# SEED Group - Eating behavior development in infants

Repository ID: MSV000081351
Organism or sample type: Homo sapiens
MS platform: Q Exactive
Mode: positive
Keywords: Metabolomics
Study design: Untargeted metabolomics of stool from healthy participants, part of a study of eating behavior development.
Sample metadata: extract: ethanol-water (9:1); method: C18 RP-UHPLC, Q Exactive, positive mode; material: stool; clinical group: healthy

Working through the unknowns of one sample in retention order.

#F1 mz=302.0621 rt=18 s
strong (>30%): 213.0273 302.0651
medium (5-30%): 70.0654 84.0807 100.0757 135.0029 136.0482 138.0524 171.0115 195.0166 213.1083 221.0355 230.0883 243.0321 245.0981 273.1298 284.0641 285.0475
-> Small ions: 100.0757 C5H10NO+, 84.0807 C5H10N+, 70.0654 C4H8N+. Often a marker: 84.0807 (lysine or pipecolate immonium), 70.0654 (proline immonium); isomers are possible.

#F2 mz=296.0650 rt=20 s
strong (>30%): 74.0239 [C2H4NO2+] 75.0266 86.0965 [C5H12N+] 131.0016 132.1019 [C6H14NO2+] 149.0122 159.0276 166.0533 221.0330 [C6H15KO4P+ (loss of C2H5NO2)] 260.1126
medium (5-30%): 56.0500 [C3H6N+] 72.0810 [C4H10N+] 88.0757 [C4H10NO+] 102.0549 [C4H8NO2+] 104.1069 [C5H14NO+ choline] 118.0862 [C5H12NO2+] 133.0172 219.0542 [C7H17KO3P+ (loss of CH3NO3)]
-> Likely Glycero-3-phosphocholine, C[N+](C)(C)CCOP(=O)([O-])OCC(O)CO (C8H20NO6P, [M+K]+). This scan alone may not settle the call.
Possible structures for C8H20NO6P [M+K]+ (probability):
  Glycero-3-phosphocholine, C[N+](C)(C)CCOP(=O)([O-])OCC(O)CO 0.78
  something else 0.22

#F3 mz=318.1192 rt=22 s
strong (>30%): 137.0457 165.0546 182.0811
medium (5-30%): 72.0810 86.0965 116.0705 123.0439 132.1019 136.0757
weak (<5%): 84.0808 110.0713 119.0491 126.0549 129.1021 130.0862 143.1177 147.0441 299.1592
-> Candidate ion formulas, none certain: C14H16N5O4+, score 0.44; C14H24NO3S2+, score 0.24. Small ions: 137.0457 C5H5N4O+, 136.0757 C8H10NO+, 132.1019 C6H14NO2+, 123.0439 C7H7O2+, 116.0705 C5H10NO2+, 86.0965 C5H12N+, 72.0810 C4H10N+. Often a marker: 136.0757 (tyrosine immonium), 86.0965 (leucine or isoleucine immonium); isomers are possible.

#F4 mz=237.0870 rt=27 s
strong (>30%): 146.0600 [C9H8NO+ (loss of C2H5NO3)]
medium (5-30%): 86.0965 120.0808 [C8H10N+] 128.1069 137.0458 138.0526 192.0876 192.1023
weak (<5%): 72.0810 74.0239 [C2H4NO2+] 84.0808 [C5H10N+] 87.0441 [C4H7O2+] 130.0863 136.0756 [C8H10NO+] 140.0682 147.0633 174.0551 192.0657
-> Best ion formula, uncertain: C11H13N2O4+.
Possible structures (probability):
  3-(5-hydroxy-1H-indol-3-yl)-2-oxopropanoic acid, O=C(O)C(=O)Cc1c[nH]c2ccc(O)cc12 as [M+NH4]+ 0.19
  Formylkynurenine, NC(CC(=O)c1ccccc1NC=O)C(=O)O as [M+H]+ 0.08
  something else 0.73

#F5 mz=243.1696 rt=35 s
strong (>30%): 70.0654 [C4H8N+] 84.0445 [C4H6NO+] 84.0808 [C5H10N+] 86.0965 [C5H12N+] 132.1019 [C6H14NO2+] 140.1069 [C8H14NO+] 197.1284 [C10H17N2O2+ (loss of C2H6O)] 243.1705 [precursor]
medium (5-30%): 83.0605 [C4H7N2+] 98.9753 116.9858 126.0913 [C7H12NO+] 129.1022 [C6H13N2O+] 134.9963 139.0730 203.0224 221.0334 225.1580
-> Best ion formula, uncertain: C12H23N2O3+.

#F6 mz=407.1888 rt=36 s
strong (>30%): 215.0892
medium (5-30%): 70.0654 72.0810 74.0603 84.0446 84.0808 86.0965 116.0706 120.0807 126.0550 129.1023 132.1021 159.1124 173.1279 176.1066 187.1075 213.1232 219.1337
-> Candidate ion formulas, none certain: C14H27N6O8+, score 0.09. Small ions: 132.1021 C6H14NO2+, 129.1023 C6H13N2O+, 126.0550 C6H8NO2+, 120.0807 C8H10N+, 116.0706 C5H10NO2+, 86.0965 C5H12N+, 84.0808 C5H10N+, 84.0446 C4H6NO+, 74.0603 C3H8NO+, 72.0810 C4H10N+, 70.0654 C4H8N+. Often a marker: 86.0965 (leucine or isoleucine immonium); isomers are possible.

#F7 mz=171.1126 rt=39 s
strong (>30%): 84.0808 [C5H10N+ (loss of C3H5NO2)] 86.0965 [C5H12N+ (loss of C3H3NO2)] 153.1386 154.1226
medium (5-30%): 56.9652 70.0654 [C4H8N+] 72.0810 [C4H10N+ (loss of C4H5NO2)] 84.9597 86.0840 88.9525 98.9753 100.0757 [C5H10NO+ (loss of C3H5NO)] 115.0228 116.9858 126.0913 [C7H12NO+ (loss of CH3NO)] 129.0202 134.9964 143.1179 [C7H15N2O+ (loss of CO)]
-> Ion C8H15N2O2+, likely [M+H]+ of C8H14N2O2; structure open.

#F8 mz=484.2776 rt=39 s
strong (>30%): 70.0654 [C4H8N+] 141.1021 [C7H13N2O+] 169.0971 [C8H13N2O2+]
medium (5-30%): 72.0810 [C4H10N+] 86.0965 [C5H12N+] 110.0711 [C5H8N3+] 116.0706 [C5H10NO2+] 126.0548 [C6H8NO2+] 129.1023 [C6H13N2O+] 132.1019 [C6H14NO2+] 169.1335 [C9H17N2O+] 197.1284 [C10H17N2O2+] 213.1232 [C10H17N2O3+] 266.1498 [C13H20N3O3+] 316.1865 [C14H26N3O5+] 365.2188 [C18H29N4O4+] 413.2390 [C19H33N4O6+ (loss of C3H5NO)] 484.2824
-> Best ion formula, uncertain: C22H38N5O7+. This scan alone may not settle the call.
Possible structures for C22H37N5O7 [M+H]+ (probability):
  CC(N)C(=O)NC(C(=O)NC(C(=O)N1CCCC1C(=O)N1CCCC1C(=O)O)C(C)O)C(C)C (in silico) 0.10
  something else 0.90

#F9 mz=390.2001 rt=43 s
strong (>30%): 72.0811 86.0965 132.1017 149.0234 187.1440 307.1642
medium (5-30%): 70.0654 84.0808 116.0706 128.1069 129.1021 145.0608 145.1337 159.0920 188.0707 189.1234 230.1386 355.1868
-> Small ions: 159.0920 C10H11N2+, 145.1337 C7H17N2O+, 145.0608 C5H9N2O3+, 132.1017 C6H14NO2+, 129.1021 C6H13N2O+, 128.1069 C7H14NO+, 116.0706 C5H10NO2+, 86.0965 C5H12N+, 84.0808 C5H10N+, 72.0811 C4H10N+, 70.0654 C4H8N+. Often a marker: 159.0920 (tryptophan immonium), 84.0808 (lysine or pipecolate immonium), 70.0654 (proline immonium); isomers are possible.

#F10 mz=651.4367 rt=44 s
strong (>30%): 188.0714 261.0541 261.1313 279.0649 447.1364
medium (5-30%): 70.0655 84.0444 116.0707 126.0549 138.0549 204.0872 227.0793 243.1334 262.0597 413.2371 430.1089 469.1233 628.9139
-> Small ions: 138.0549 C7H8NO2+, 126.0549 C6H8NO2+, 116.0707 C5H10NO2+, 84.0444 C4H6NO+, 70.0655 C4H8N+. Often a marker: 70.0655 (proline immonium); isomers are possible.

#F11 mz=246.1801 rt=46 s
strong (>30%): 84.0809 [C5H10N+] 86.0965 [C5H12N+] 132.1018 [C6H14NO2+] 188.0708
medium (5-30%): 56.9652 70.0654 [C4H8N+] 72.0810 [C4H10N+] 84.9598 86.0601 [C4H8NO+] 87.0553 [C3H7N2O+] 129.1022 [C6H13N2O+] 146.0600 147.1127 [C6H15N2O2+ (loss of C5H9NO)] 158.1175 [C8H16NO2+ (loss of C3H8N2O)] 201.0067 201.1024 229.1542 [C11H21N2O3+ (loss of NH3)] 246.1807 [precursor]
-> Tentatively Lysylvaline, CC(C)C(NC(=O)C(N)CCCCN)C(=O)O or a related isomer (C11H23N3O3, [M+H]+). Class: Carboxylic acids and derivatives.
Possible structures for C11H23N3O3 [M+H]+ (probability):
  Lysylvaline, CC(C)C(NC(=O)C(N)CCCCN)C(=O)O 0.23
  something else 0.77

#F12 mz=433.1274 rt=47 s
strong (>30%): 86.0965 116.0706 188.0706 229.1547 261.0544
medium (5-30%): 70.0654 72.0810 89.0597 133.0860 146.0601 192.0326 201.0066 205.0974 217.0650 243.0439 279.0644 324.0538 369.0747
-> Candidate ion formulas, none certain: C17H25N2O9S+, score 0.71. Assuming C17H25N2O9S+: fragment formulas: 369.0747 C15H17N2O7S+, 324.0538 C14H14NO6S+, 279.0644 C9H15N2O6S+, 261.0544 C9H13N2O5S+, 243.0439 C9H11N2O4S+, 229.1547 C11H21N2O3+, 205.0974 C11H13N2O2+, 201.0066 C4H9O7S+, 192.0326 C6H10NO4S+, 188.0706 C11H10NO2+, 146.0601 C9H8NO+, 116.0706 C5H10NO2+, 89.0597 C4H9O2+, 86.0965 C5H12N+, 72.0810 C4H10N+, 70.0654 C4H8N+.

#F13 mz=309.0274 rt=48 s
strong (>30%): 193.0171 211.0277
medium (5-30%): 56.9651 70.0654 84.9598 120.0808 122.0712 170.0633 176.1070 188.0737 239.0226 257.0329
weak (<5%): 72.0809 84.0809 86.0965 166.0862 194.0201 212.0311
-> Likely metal adduct ion.

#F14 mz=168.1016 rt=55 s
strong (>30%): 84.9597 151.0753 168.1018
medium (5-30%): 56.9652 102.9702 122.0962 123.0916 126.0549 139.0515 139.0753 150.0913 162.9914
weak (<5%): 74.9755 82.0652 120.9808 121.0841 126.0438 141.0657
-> Ion C9H14NO2+, likely [M+H]+ of C9H13NO2; structure open.

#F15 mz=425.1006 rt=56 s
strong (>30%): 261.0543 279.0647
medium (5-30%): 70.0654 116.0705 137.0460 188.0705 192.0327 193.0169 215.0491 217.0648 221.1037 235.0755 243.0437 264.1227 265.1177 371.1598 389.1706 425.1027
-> Candidate ion formulas, none certain: C18H21N2O8S+, score 0.64. Top candidate: [M+H]+ of C18H20N2O8S. Assuming C18H21N2O8S+: fragments: 265.1177 C13H17N2O4+, 264.1227 C14H18NO4+, 193.0169 C6H9O5S+, 192.0327 C6H10NO4S+, 188.0705 C11H10NO2+, 116.0705 C5H10NO2+, 70.0654 C4H8N+.
